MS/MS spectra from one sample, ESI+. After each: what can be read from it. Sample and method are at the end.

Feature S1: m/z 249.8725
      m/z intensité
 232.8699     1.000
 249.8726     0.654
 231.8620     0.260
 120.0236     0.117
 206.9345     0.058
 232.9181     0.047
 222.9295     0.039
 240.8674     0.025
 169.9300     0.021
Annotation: Reads as inorganic or metal-containing ion. RT 386 s.

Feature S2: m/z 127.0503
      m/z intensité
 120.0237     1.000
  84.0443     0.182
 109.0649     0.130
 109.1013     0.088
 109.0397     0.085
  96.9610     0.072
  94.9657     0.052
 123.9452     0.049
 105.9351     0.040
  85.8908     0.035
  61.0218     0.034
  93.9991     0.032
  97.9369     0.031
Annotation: C5H7N2O2+; most likely C5H6N2O2 as [M+H]+. No structure assigned. Much of the strong signal is not assigned to this ion. RT 521 s.

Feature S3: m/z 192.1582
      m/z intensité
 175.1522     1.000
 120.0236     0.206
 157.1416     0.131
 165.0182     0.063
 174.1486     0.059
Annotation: Ion formula probably C9H22NO3+. A better scan would help confirm this. Much of the strong signal is not assigned to this ion. RT 855 s.

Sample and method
Source given for the study: environmental samples
MS platform: LTQ Orbitrap Velos Pro
Material: stream water
Setting: East Elk stream
Treatment: DBNPA biocide
Time: day 21
Microcosm type: abiotic
Health: hydraulic fracturing unimpacted
Data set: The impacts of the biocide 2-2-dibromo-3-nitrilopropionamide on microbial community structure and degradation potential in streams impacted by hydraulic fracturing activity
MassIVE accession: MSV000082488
